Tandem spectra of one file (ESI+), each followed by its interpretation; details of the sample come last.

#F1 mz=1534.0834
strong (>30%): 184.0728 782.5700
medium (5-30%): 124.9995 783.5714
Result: [2M+Na]+ of PC 34:3, C42H78NO8P. This ion alone may not settle the call. Estimated probability 0.91. Eluted at 8.4 min. CE 32.

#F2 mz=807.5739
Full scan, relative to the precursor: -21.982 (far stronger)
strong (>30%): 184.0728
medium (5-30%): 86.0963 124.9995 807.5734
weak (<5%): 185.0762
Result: [M+H]+ of PC 38:6, C46H80NO8P. What was isolated is the M+1 isotope of that ion. Estimated probability 0.92. Eluted at 8.5 min. CE 32.

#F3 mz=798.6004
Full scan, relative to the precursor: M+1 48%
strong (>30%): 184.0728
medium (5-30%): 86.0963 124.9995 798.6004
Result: Tentative composition C45H85NO8P+. Likely class: Glycerophospholipids. Estimated probability 0.89. Eluted at 8.6 min. CE 32.
Assigned peaks: 86.0963 = C5H12N+; 124.9995 = C2H6O4P+; 184.0728 = C5H15NO4P+; 798.6004 = C45H85NO8P+ precursor

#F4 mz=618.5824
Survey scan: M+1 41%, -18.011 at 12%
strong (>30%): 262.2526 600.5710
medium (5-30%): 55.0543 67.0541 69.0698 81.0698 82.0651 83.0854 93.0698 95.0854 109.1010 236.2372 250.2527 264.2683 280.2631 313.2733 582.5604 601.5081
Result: A weak lead: Cer 40:3;O2, C40H75NO3, [M+H]+. Estimated probability 0.61. Eluted at 9.0 min. CE 32.
Assigned peaks: 55.0543 = C4H7+; 67.0541 = C5H7+; 69.0698 = C5H9+; 81.0698 = C6H9+; 82.0651 = C5H8N+; 83.0854 = C6H11+; 93.0698 = C7H9+; 95.0854 = C7H11+; 109.1010 = C8H13+; 236.2372 = C16H30N+; 250.2527 = C17H32N+; 262.2526 = C18H32N+; 264.2683 = C18H34N+; 280.2631 = C18H34NO+; 313.2733 = C19H37O3+; 582.5604 = C40H72NO+ (loss of 2 H2O); 600.5710 = C40H74NO2+ (loss of H2O)

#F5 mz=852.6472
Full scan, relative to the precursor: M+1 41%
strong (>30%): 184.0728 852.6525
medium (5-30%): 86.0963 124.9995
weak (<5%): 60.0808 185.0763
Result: Tentative composition C49H91NO8P+. Estimated probability 0.85. Eluted at 9.0 min. CE 32.
Assigned peaks: 60.0808 = C3H10N+; 86.0963 = C5H12N+; 124.9995 = C2H6O4P+; 184.0728 = C5H15NO4P+; 852.6525 = C49H91NO8P+ precursor

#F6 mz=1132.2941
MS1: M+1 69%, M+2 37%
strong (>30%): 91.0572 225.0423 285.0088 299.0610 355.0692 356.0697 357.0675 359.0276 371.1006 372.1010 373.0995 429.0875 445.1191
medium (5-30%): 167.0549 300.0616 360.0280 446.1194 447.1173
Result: Reads as siloxane background ion. Estimated probability 0.95. Eluted at 9.1 min. CE 32.

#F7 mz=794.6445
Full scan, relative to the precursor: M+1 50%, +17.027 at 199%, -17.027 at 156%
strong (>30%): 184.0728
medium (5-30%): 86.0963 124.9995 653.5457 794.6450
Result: Tentative composition C47H89NO6P+. This ion alone may not settle the call. Estimated probability 0.62. Eluted at 9.1 min. CE 32.
Assigned peaks: 86.0963 = C5H12N+; 124.9995 = C2H6O4P+; 184.0728 = C5H15NO4P+; 794.6450 = C47H89NO6P+ precursor

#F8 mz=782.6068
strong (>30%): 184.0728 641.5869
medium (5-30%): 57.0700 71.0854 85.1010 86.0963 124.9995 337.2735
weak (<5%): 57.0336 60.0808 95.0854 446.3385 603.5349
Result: Tentative composition C45H85NO7P+. This ion alone may not settle the call. Estimated probability 0.85. The spectrum may be mixed. Eluted at 9.1 min. CE 32.
Assigned peaks: 57.0336 = C3H5O+; 57.0700 = C4H9+; 60.0808 = C3H10N+; 71.0854 = C5H11+; 85.1010 = C6H13+; 86.0963 = C5H12N+; 95.0854 = C7H11+; 124.9995 = C2H6O4P+; 184.0728 = C5H15NO4P+; 337.2735 = C21H37O3+; 446.3385 = C24H49NO4P+; 603.5349 = C39H71O4+; 641.5869 = C43H77O3+

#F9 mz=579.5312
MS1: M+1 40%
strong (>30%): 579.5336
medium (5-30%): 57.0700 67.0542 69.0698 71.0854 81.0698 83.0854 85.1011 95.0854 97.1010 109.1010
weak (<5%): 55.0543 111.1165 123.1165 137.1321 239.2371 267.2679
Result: C37H71O4+; most likely C37H72O5 as [M+H-H2O]+. No structure assigned. Likely class: Glycerolipids. Estimated probability 0.86. Eluted at 9.4 min. CE 32.
Assigned peaks: 55.0543 = C4H7+; 57.0700 = C4H9+; 67.0542 = C5H7+; 69.0698 = C5H9+; 71.0854 = C5H11+; 81.0698 = C6H9+; 83.0854 = C6H11+; 85.1011 = C6H13+; 95.0854 = C7H11+; 97.1010 = C7H13+; 109.1010 = C8H13+; 111.1165 = C8H15+; 137.1321 = C10H17+; 239.2371 = C16H31O+; 267.2679 = C18H35O+; 579.5336 = C37H71O4+ precursor

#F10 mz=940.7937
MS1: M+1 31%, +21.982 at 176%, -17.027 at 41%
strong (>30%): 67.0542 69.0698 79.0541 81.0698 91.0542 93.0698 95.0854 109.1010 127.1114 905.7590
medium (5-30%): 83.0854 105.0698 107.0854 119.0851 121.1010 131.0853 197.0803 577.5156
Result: Fragments with one fitting formula: 131.0853 C10H11+, 119.0851 C9H11+, 109.1010 C8H13+, 107.0854 C8H11+, 105.0698 C8H9+, 95.0854 C7H11+, 93.0698 C7H9+, 91.0542 C7H7+, 83.0854 C6H11+, 81.0698 C6H9+, 79.0541 C6H7+, 69.0698 C5H9+, 67.0542 C5H7+. Commonly read as 91.0542 (benzyl or tropylium), though other structures fit. No confident formula. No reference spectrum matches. Eluted at 9.4 min. CE 32.

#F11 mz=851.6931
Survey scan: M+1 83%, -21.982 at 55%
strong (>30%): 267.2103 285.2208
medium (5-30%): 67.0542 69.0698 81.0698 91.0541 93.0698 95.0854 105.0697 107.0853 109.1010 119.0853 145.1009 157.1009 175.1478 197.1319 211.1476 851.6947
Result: Fragments with one fitting formula: 157.1009 C12H13+, 145.1009 C11H13+, 119.0853 C9H11+, 109.1010 C8H13+, 107.0853 C8H11+, 105.0697 C8H9+, 95.0854 C7H11+, 93.0698 C7H9+, 91.0541 C7H7+, 81.0698 C6H9+, 69.0698 C5H9+, 67.0542 C5H7+. No confident formula. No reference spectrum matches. Eluted at 9.7 min. CE 32.

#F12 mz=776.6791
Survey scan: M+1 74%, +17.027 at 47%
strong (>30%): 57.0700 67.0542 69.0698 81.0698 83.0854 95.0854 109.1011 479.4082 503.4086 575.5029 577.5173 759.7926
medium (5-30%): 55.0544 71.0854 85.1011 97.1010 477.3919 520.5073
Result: Tentative composition C48H90NO6+. Estimated probability 0.87. Eluted at 9.7 min. CE 32.
Assigned peaks: 55.0544 = C4H7+; 57.0700 = C4H9+; 67.0542 = C5H7+; 69.0698 = C5H9+; 71.0854 = C5H11+; 81.0698 = C6H9+; 83.0854 = C6H11+; 85.1011 = C6H13+; 95.0854 = C7H11+; 97.1010 = C7H13+; 109.1011 = C8H13+; 477.3919 = C30H53O4+; 479.4082 = C30H55O4+; 503.4086 = C32H55O4+; 520.5073 = C34H66NO2+; 575.5029 = C37H67O4+; 577.5173 = C37H69O4+

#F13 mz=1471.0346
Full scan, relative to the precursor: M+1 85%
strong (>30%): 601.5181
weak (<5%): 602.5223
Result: Ion formula C81H150NO17P2+; adduct and structure open. Much of the strong signal is not assigned to this ion. Eluted at 9.7 min. CE 32.

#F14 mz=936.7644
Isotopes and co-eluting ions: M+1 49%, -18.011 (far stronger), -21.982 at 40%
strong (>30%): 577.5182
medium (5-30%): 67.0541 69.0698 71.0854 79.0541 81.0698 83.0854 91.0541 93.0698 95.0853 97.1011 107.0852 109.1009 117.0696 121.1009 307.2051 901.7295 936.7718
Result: Tentative composition C57H103NNaO7+. This ion alone may not settle the call. Estimated probability 0.90. Eluted at 9.8 min. CE 32.
Assigned peaks: 67.0541 = C5H7+; 69.0698 = C5H9+; 71.0854 = C5H11+; 79.0541 = C6H7+; 81.0698 = C6H9+; 83.0854 = C6H11+; 91.0541 = C7H7+; 93.0698 = C7H9+; 95.0853 = C7H11+; 97.1011 = C7H13+; 107.0852 = C8H11+; 109.1009 = C8H13+; 117.0696 = C9H9+; 307.2051 = C22H27O+; 936.7718 = C57H103NNaO7+ precursor

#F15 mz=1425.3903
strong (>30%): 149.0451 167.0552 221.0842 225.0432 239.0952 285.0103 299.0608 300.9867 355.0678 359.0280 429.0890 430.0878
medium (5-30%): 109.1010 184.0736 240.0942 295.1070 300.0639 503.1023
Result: Reads as siloxane background ion. Estimated probability 0.95. Eluted at 9.8 min. CE 32.

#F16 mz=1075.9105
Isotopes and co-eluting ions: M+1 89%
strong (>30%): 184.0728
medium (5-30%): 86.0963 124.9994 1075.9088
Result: Tentatively CCCCCC=CCC=CCCCCCCCCCCCC(=O)NC(COP(=O)([O-])OCC[N+](C)(C)C)C(C=CCCCCCCCCCCCCC)OC(=O)CCCCCCCCCC=CCCCCCCCC or a related isomer (C65H123N2O7P, [M+H]+). Estimated probability 0.51. Eluted at 9.9 min. CE 32.
Assigned peaks: 86.0963 = C5H12N+; 124.9994 = C2H6O4P+; 184.0728 = C5H15NO4P+; 1075.9088 = C65H124N2O7P+ precursor

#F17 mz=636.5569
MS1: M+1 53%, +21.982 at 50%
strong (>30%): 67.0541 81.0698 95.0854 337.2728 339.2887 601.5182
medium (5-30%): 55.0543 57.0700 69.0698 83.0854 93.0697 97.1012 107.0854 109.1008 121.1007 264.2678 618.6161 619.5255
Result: Tentative composition C39H74NO5+. This spectrum alone may not be enough to confirm it. Estimated probability 0.66. Eluted at 9.9 min. CE 32.
Assigned peaks: 55.0543 = C4H7+; 57.0700 = C4H9+; 67.0541 = C5H7+; 69.0698 = C5H9+; 81.0698 = C6H9+; 83.0854 = C6H11+; 93.0697 = C7H9+; 95.0854 = C7H11+; 97.1012 = C7H13+; 107.0854 = C8H11+; 109.1008 = C8H13+; 264.2678 = C18H34N+; 337.2728 = C21H37O3+; 339.2887 = C21H39O3+; 601.5182 = C39H69O4+ (loss of H2O + NH3); 619.5255 = C39H71O5+ (loss of NH3)

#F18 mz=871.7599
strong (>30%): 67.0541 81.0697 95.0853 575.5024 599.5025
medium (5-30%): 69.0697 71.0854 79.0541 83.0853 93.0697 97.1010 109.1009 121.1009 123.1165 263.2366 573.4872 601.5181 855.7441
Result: Tentative composition C55H100NO6+. Eluted at 10.0 min. CE 32.

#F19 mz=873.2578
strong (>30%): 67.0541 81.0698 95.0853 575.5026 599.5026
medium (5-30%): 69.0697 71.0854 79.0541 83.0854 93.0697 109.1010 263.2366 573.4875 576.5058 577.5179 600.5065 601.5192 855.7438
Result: Fragments with one fitting formula: 109.1010 C8H13+, 95.0853 C7H11+, 93.0697 C7H9+, 83.0854 C6H11+, 81.0698 C6H9+, 79.0541 C6H7+, 71.0854 C5H11+, 69.0697 C5H9+, 67.0541 C5H7+. No confident formula. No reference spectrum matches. The spectrum may be mixed. Eluted at 10.0 min. CE 32.

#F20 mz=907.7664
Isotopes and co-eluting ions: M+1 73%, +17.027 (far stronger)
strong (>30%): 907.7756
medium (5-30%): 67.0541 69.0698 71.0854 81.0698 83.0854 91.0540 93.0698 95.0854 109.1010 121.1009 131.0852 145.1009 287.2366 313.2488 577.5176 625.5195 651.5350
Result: Tentative composition C57H104NaO6+. Eluted at 10.0 min. CE 32.
Assigned peaks: 67.0541 = C5H7+; 69.0698 = C5H9+; 71.0854 = C5H11+; 81.0698 = C6H9+; 83.0854 = C6H11+; 91.0540 = C7H7+; 93.0698 = C7H9+; 95.0854 = C7H11+; 109.1010 = C8H13+; 131.0852 = C10H11+; 145.1009 = C11H13+; 287.2366 = C20H31O+; 313.2488 = C20H34NaO+; 651.5350 = C41H72NaO4+; 907.7756 = C57H104NaO6+ precursor

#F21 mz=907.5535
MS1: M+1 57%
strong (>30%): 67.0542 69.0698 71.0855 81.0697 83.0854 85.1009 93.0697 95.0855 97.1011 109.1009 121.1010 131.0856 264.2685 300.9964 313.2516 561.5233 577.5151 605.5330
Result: Fragments with one fitting formula: 131.0856 C10H11+, 109.1009 C8H13+, 97.1011 C7H13+, 95.0855 C7H11+, 93.0697 C7H9+, 85.1009 C6H13+, 83.0854 C6H11+, 81.0697 C6H9+, 71.0855 C5H11+, 69.0698 C5H9+, 67.0542 C5H7+. No confident formula. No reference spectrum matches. Eluted at 10.1 min. CE 32.

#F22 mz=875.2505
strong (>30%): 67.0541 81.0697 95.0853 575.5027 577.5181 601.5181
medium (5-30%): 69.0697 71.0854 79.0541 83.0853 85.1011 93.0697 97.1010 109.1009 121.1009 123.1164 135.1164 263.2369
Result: Fragments with one fitting formula: 135.1164 C10H15+, 109.1009 C8H13+, 97.1010 C7H13+, 95.0853 C7H11+, 93.0697 C7H9+, 85.1011 C6H13+, 83.0853 C6H11+, 81.0697 C6H9+, 79.0541 C6H7+, 71.0854 C5H11+, 69.0697 C5H9+, 67.0541 C5H7+. No confident formula. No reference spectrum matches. The spectrum may be mixed. Eluted at 10.1 min. CE 32.

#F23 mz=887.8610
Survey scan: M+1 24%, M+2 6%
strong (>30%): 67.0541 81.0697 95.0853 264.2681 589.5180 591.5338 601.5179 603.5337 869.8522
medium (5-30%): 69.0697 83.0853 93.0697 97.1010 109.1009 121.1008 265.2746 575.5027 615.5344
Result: C58H112NO4+; most likely C58H111NO4 as [M+H]+. No structure assigned. What was isolated is the M+1 isotope of that ion. Estimated probability 0.80. Eluted at 10.1 min. CE 32.

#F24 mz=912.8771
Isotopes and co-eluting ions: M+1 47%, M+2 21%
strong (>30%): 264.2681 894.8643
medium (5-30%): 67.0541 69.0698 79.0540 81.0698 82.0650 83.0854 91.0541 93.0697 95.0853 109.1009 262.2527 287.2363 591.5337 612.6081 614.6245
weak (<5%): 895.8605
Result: Tentative composition C60H114NO4+. Estimated probability 0.59. Eluted at 10.1 min. CE 32.
Assigned peaks: 67.0541 = C5H7+; 69.0698 = C5H9+; 79.0540 = C6H7+; 81.0698 = C6H9+; 82.0650 = C5H8N+; 83.0854 = C6H11+; 91.0541 = C7H7+; 93.0697 = C7H9+; 95.0853 = C7H11+; 109.1009 = C8H13+; 262.2527 = C18H32N+; 264.2681 = C18H34N+; 287.2363 = C20H31O+; 591.5337 = C38H71O4+; 612.6081 = C42H78NO+; 614.6245 = C42H80NO+; 894.8643 = C60H112NO3+ (loss of H2O)

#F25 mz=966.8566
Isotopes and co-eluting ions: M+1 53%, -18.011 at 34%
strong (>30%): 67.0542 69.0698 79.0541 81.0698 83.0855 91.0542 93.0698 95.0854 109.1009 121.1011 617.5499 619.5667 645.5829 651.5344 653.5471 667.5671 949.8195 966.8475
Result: C62H112NO6+; most likely C62H108O6 as [M+NH4]+. No structure assigned. Likely class: Glycerolipids. Estimated probability 0.94. Eluted at 10.2 min. CE 32.
Assigned peaks: 67.0542 = C5H7+; 69.0698 = C5H9+; 79.0541 = C6H7+; 81.0698 = C6H9+; 83.0855 = C6H11+; 91.0542 = C7H7+; 93.0698 = C7H9+; 95.0854 = C7H11+; 109.1009 = C8H13+; 617.5499 = C40H73O4+; 619.5667 = C40H75O4+; 645.5829 = C42H77O4+; 651.5344 = C43H71O4+; 653.5471 = C43H73O4+; 667.5671 = C44H75O4+; 949.8195 = C62H109O6+ (loss of NH3); 966.8475 = C62H112NO6+ precursor

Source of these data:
Organism or sample type: Mus musculus
Instrument: Thermo Q Exactive HF hybrid Orbitrap
Run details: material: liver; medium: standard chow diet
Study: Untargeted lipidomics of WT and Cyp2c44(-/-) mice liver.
